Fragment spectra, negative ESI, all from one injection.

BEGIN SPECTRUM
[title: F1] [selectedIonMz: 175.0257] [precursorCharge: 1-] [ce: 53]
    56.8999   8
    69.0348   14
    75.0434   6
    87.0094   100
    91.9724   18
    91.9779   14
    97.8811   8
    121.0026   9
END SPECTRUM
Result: Possibly a dimer of the ion at 87.0094. Formula: undetermined. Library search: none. tR 566 s.

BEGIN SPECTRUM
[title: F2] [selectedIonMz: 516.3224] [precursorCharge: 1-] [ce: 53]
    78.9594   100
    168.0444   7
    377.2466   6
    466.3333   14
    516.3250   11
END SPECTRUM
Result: Tentative formulas, best first: C23H52NO7P2- (100% of fragment height). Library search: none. tR 566 s.

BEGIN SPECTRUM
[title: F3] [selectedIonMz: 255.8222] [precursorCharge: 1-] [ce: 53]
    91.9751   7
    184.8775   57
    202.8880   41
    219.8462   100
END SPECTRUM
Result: Likely inorganic or metal-containing ion. tR 566 s.

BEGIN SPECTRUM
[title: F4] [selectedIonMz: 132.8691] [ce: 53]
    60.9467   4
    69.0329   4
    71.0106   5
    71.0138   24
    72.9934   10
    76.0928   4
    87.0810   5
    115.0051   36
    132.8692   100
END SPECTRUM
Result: Formula: undetermined. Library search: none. tR 566 s.

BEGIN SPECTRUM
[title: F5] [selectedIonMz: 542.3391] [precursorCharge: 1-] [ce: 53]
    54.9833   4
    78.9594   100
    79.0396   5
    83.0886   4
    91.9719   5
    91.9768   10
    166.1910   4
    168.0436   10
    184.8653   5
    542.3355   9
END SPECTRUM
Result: Ion formula probably C25H51NO9P-. The selected precursor is its M+2 isotope peak. tR 569 s.

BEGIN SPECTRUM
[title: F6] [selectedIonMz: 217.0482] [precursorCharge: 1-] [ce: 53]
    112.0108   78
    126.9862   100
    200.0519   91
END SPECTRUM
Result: Ion formula probably C6H14ClO6-. This scan alone may not settle the call. The spectrum may be mixed. tR 569 s.

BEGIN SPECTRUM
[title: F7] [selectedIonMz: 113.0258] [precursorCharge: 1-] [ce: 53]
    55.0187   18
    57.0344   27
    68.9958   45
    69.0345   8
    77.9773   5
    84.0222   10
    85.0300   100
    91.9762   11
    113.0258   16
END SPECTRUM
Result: Formula: undetermined. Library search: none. tR 569 s.

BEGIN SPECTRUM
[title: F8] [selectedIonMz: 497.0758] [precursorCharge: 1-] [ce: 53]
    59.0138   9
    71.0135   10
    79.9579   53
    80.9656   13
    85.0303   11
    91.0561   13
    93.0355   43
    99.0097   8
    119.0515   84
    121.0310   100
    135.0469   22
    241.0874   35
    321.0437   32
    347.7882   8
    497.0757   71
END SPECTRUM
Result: Tentative formulas, best first: C28H15F2N2O3S- (96% of fragment height). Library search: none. tR 570 s.

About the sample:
Species: Rattus norvegicus
MS platform: Thermo Q Exactive Orbitrap
Treatment: vehicle (saline)
Material: serum
Time: 3 weeks treatment
Health: control (group housed)
Sample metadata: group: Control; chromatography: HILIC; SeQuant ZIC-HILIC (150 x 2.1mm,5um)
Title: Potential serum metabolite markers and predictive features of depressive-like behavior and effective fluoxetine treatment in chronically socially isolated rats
